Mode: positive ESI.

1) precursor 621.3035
strong (>30%): 361.2737 [C23H37O3+] 362.2726
medium (5-30%): 203.1793 [C15H23+] 269.2256 [C20H29+] 540.0054
weak (<5%): 121.1041 133.0994 187.1506 204.1849 270.2315 335.0755 [C16H15O8+] 361.2256 363.2763 541.0104
Result: Probably LPI 20:4, C29H49O12P, as [M+H]+. It comes off at 6.2 min.

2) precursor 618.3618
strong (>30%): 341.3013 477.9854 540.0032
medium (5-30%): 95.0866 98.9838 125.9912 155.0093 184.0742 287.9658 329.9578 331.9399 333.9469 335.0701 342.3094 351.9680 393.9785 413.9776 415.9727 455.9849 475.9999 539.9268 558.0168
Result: Tentative composition C27H57NO12P+. Some main peaks are unassigned, so the spectrum may be mixed. It comes off at 7.3 min.

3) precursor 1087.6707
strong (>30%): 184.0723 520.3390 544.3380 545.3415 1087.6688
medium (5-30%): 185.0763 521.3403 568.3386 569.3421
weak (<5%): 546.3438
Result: The ion is C56H101N2O14P2+. Some main peaks are unassigned, so the spectrum may be mixed. It comes off at 6.4 min.

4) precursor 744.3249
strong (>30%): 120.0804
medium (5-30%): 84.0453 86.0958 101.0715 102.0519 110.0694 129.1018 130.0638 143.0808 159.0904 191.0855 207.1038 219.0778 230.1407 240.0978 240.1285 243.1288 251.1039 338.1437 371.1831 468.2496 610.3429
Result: Fragments with one fitting formula: 143.0808 C6H11N2O2+, 120.0804 C8H10N+, 101.0715 C4H9N2O+, 86.0958 C5H12N+. Often a marker: 120.0804 (phenylalanine immonium), 86.0958 (leucine or isoleucine immonium); isomers are possible. No confident formula. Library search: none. It comes off at 5.1 min.

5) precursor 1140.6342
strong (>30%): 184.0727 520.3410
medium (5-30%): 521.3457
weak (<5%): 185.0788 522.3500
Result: Tentative composition C60H97NNaO14P2+. Another ion of the same compound would help confirm this. Some main peaks are unassigned, so the spectrum may be mixed. It comes off at 6.3 min.

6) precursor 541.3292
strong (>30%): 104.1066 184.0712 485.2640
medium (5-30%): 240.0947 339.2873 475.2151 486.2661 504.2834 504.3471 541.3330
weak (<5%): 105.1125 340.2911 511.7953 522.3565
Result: Precursor loses C4H8 to 485.2640. Fragments with one fitting formula: 104.1066 C5H14NO+. Often a marker: 104.1066 (choline); isomers are possible. No confident formula. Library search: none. It comes off at 6.8 min.

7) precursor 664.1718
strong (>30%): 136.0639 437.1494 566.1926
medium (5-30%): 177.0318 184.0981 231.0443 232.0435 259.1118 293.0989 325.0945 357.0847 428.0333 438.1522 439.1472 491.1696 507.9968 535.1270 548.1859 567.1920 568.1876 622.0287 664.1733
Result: Precursor loses H3PO4 to 566.1926, C5H7NO3 to 535.1270. No confident formula. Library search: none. It comes off at 2.3 min.

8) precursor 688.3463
strong (>30%): 188.0916 [C8H14NO4+] 385.2736 [C25H37O3+] 604.3032 [C32H47NO8P+]
medium (5-30%): 122.0594 [C7H8NO+] 131.0856 [C10H11+] 140.0707 [C7H10NO2+] 152.0711 [C8H10NO2+] 170.0812 [C8H12NO3+] 189.0922 206.1014 [C8H16NO5+] 220.0362 [C7H11NO5P+] 276.0593 294.0724 [C10H17NO7P+] 386.2750 387.2753 586.2901 [C32H45NO7P+] 587.2974 [C29H48O10P+] 605.3098 634.3147 [C33H49NO9P+]
weak (<5%): 106.0658 [C7H8N+] 145.1042 652.3255 [C33H51NO10P+]
Result: [M+H]+ of C33H54NO12P; a weak lead is CCC=CCC=CCC=CCC=CCC=CCC=CCCC(=O)OC(CO)COP(=O)(O)OCCNCC1(O)OCC(O)C(O)C1O or something close to it. It comes off at 6.2 min.
Ranked candidates for C33H54NO12P [M+H]+: CCC=CCC=CCC=CCC=CCC=CCC=CCCC(=O)OC(CO)COP(=O)(O)OCCNCC1(O)OCC(O)C(O)C1O: 0.37; CCC=CCC=CCC=CCC=CCC=CCC=CCCC(=O)OCC(O)COP(=O)(O)OCCNCC1(O)OCC(O)C(O)C1O: 0.33; other: 0.30

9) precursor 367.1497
strong (>30%): 144.0797 [C10H10N+] 146.0603 [C9H8NO+] 188.0689 [C11H10NO2+]
medium (5-30%): 100.0366 118.0641 [C8H8N+] 130.0633 132.0793 143.0753 147.0634 156.0797 [C11H10N+] 157.0882 167.0780 168.0793 [C12H10N+] 169.0757 [C11H9N2+] 170.0631 172.0610 [C7H10NO4+] 182.0620 183.0914 [C12H11N2+] 184.0757 [C12H10NO+] 189.0791
weak (<5%): 145.0852 230.0889
Result: Likely 1-beta-D-Glucopyranosyl-L-tryptophan, NC(Cc1cn(C2OC(CO)C(O)C(O)C2O)c2ccccc12)C(=O)O or a close isomer (C17H22N2O7, [M+H]+). It comes off at 2.3 min.
Ranked candidates for C17H22N2O7 [M+H]+: 1-beta-D-Glucopyranosyl-L-tryptophan, NC(Cc1cn(C2OC(CO)C(O)C(O)C2O)c2ccccc12)C(=O)O: 0.33; Tryptophan 2-C-mannoside, NC(Cc1c(C2OC(CO)C(O)C(O)C2O)[nH]c2ccccc12)C(=O)O: 0.25; NC(Cc1c[nH]c2ccccc12)C(=O)OC1C(O)OC(CO)C(O)C1O: 0.05; O=C(O)C(Cc1c[nH]c2ccccc12)NC1OC(CO)C(O)C(O)C1O: 0.03; other: 0.34

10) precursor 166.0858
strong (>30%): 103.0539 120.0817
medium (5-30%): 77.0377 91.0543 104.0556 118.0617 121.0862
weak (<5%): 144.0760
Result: Precursor loses C2H5NO2 to 91.0543. Fragments with one fitting formula: 103.0539 C8H7+, 91.0543 C7H7+, 77.0377 C6H5+. Often a marker: 91.0543 (benzyl or tropylium); isomers are possible. No confident formula. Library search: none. It comes off at 1.0 min.

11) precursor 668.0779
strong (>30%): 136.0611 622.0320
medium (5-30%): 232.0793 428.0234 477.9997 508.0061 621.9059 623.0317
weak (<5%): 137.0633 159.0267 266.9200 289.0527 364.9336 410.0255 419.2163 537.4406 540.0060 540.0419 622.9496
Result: Precursor loses C2H6O to 622.0320. No confident formula. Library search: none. It comes off at 2.0 min.

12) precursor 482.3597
strong (>30%): 104.1074 [C5H14NO+] 184.0715 [C5H15NO4P+]
medium (5-30%): 86.0945 105.1114 124.9971 166.0642 181.0288 185.0566 [C5H14O5P+] 313.2698 339.2934 480.3394 482.3596 [precursor]
weak (<5%): 95.0880 149.1278 265.2142 [C17H29O2+]
Result: Probably LPC O-16:0, C24H52NO6P, as [M+H]+. It comes off at 6.9 min.

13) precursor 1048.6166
strong (>30%): 462.2697 480.2750 498.2887 516.2968 533.3273 1031.5988 1032.5978 [C52H92N2O14S2+•] 1033.6042
medium (5-30%): 463.2748 499.2875 500.2929 517.3083 518.2972 533.2775 534.3276 538.2784 1015.5991 1031.4419 1034.5649 1034.6158 1035.6067 1048.6023 [precursor]
Result: Tentative composition C52H94N3O14S2+. Another ion of the same compound would help confirm this. It comes off at 4.7 min.

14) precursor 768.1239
strong (>30%): 261.1253
medium (5-30%): 84.0813 [C5H10N+] 129.1013 [C6H13N2O+] 136.0631 147.0777 168.1118 169.1306 183.1493 [C10H19N2O+] 201.1246 213.1213 216.1363 217.0823 262.1253 284.1347 284.1833 299.1674 326.1858 327.1966 341.1844 366.2103 428.0305 493.2857
Result: [M+H]+ of C21H36N7O16P3S; best candidate, uncertain: Coenzyme a, CC(C)(COP(=O)(O)OP(=O)(O)OCC1OC(n2cnc3c(N)ncnc32)C(O)C1OP(=O)(O)O)C(O)C(=O)NCCC(=O)NCCS. Class: Purine nucleotides. It comes off at 3.6 min.
Ranked candidates for C21H36N7O16P3S [M+H]+: Coenzyme a, CC(C)(COP(=O)(O)OP(=O)(O)OCC1OC(n2cnc3c(N)ncnc32)C(O)C1OP(=O)(O)O)C(O)C(=O)NCCC(=O)NCCS: 0.69; CC(C)(COP(=O)(O)OP(=O)(O)OCC1OC(n2cnc3c(N)ncnc32)C(OP(=O)(O)O)C1O)C(O)C(=O)NCCC(=O)NCCS: 0.14; CC(C)(CC(O)C(=O)NCCC(=O)NCCS)OP(=O)(O)OP(=O)(O)OCC1OC(n2cnc3c(N)ncnc32)C(O)C1OP(=O)(O)O: 0.05; CC(C)(COP(=O)(OCC1OC(n2cnc3c(N)ncnc32)C(O)C1OP(=O)(O)O)OP(=O)(O)O)C(O)C(=O)NCCC(=O)NCCS: 0.03; other: 0.09

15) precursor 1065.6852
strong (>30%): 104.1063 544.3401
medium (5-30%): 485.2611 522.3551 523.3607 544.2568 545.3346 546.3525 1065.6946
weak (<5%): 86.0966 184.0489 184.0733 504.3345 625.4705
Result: The ion is C52H104N2NaO14P2+. Some main peaks are unassigned, so the spectrum may be mixed. It comes off at 6.9 min.

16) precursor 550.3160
strong (>30%): 104.1059 [C5H14NO+] 184.0724 [C5H15NO4P+] 504.3361
medium (5-30%): 105.1066 199.0314 199.0660 250.0981 259.9973 281.9991 [C7H9NO9P+] 284.0041 286.1021 339.2894 [C21H39O3+] 345.0277 363.2738 [C19H39O6+] 363.2995 [C20H44O3P+] 499.2260 505.3458 519.1795 521.1926 522.3541 523.3488 547.3414
Result: Tentative composition C26H49NO9P+. This scan alone may not settle the call. It comes off at 6.9 min.

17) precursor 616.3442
strong (>30%): 313.2709 [C19H37O3+]
medium (5-30%): 119.0850 [C9H11+] 123.1205 188.0915 [C8H14NO4+] 220.0379 286.0695 294.0737 314.2383 314.2773 337.2771 338.2792 [C17H41NO3P+] 503.1963
weak (<5%): 95.0894 134.0560 146.1071 147.1094 198.1288 216.1755 258.2502 292.9991 313.2167 [C21H29O2+] 335.0553
Result: C27H55NO12P+; most likely C27H54NO12P as [M+H]+. No structure assigned. It comes off at 6.3 min.
Ranked candidates for C27H54NO12P [M+H]+: CCCCCCCCCCCCCCCC(=O)OCC(O)COP(=O)(O)OCCNCC1(O)OCC(O)C(O)C1O: 0.23; CCCCCCCCCCCCCCCC(=O)OC(CO)COP(=O)(O)OCCNCC1(O)OCC(O)C(O)C1O: 0.10; other: 0.67

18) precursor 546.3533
strong (>30%): 146.9824 [C2H5NaO4P+] 184.0724 341.3045 [C21H41O3+]
medium (5-30%): 86.0918 95.0842 [C7H11+] 104.1060 [C5H14NO+] 285.2782 [C18H37O2+] 342.3061 477.2232 487.2813 [C23H45NaO7P+] 488.2773 546.3524 [precursor]
weak (<5%): 53.9869 83.0848 89.0606 164.9879 195.0024 [C3H9NaO6P+] 240.0940 267.2693 343.3090
Result: Probably LPC 18:0, C26H54NO7P, as [M+Na]+. It comes off at 7.3 min.

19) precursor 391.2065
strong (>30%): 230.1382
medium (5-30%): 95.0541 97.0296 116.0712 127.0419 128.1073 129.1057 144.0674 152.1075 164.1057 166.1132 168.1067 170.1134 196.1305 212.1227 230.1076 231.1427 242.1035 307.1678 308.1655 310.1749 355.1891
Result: Fragments with one fitting formula: 152.1075 C9H14NO+, 128.1073 C7H14NO+, 116.0712 C5H10NO2+. No confident formula. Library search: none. It comes off at 2.6 min.

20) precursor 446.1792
strong (>30%): 166.0723 [C6H8N5O+] 180.0870 299.1265
medium (5-30%): 95.0485 [C6H7O+] 113.0496 120.0451 [C7H6NO+] 121.0678 126.0545 [C6H8NO2+] 134.0627 137.0934 167.0715 178.0904 199.0687 207.1119 [C11H15N2O2+] 231.0925 [C16H11N2+] 271.1390 [C11H19N4O4+] 286.1246 [C9H16N7O4+] 300.1236 317.1356 [C14H17N6O3+] 344.0639 368.1882 427.2944
Result: [M+H]+ of C19H23N7O6; best candidate, uncertain: Tetrahydrofolic acid, Nc1nc2c(c(=O)[nH]1)NC(CNc1ccc(C(=O)NC(CCC(=O)O)C(=O)O)cc1)CN2. It comes off at 2.4 min.
Ranked candidates for C19H23N7O6 [M+H]+: Tetrahydrofolic acid, Nc1nc2c(c(=O)[nH]1)NC(CNc1ccc(C(=O)NC(CCC(=O)O)C(=O)O)cc1)CN2: 0.69; Nc1nc(=O)c2c(n1CNc1ccc(C(=O)NC(CCC(=O)O)C(=O)O)cc1)NCCN2: 0.05; other: 0.26

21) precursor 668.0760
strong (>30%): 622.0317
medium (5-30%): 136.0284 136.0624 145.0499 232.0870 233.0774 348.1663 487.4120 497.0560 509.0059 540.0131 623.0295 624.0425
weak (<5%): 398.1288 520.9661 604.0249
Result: Precursor loses C2H6O to 622.0317. No confident formula. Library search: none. It comes off at 1.6 min.

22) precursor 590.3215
strong (>30%): 104.1074 [C5H14NO+] 146.9808 [C2H5NaO4P+] 531.2449 [C27H41NaO7P+] 532.2480
medium (5-30%): 86.0992 93.0747 105.1121 184.0716 367.1879 385.2758 [C28H35N+•] 407.2518 503.1835 533.2418 590.3245 [precursor]
weak (<5%): 105.0696 133.1099 145.1010 368.2028 487.2169 532.1825 551.3708 587.3113
Result: Tentatively the lipid LPC 22:6 (C30H50NO7P, [M+Na]+). It comes off at 6.4 min.

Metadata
Source: Mus musculus
Acquired on: maXis
Material: liver
Treatment: antibiotics and bile acid gavage
Data set: Antibiotic Mice Liver data
Repository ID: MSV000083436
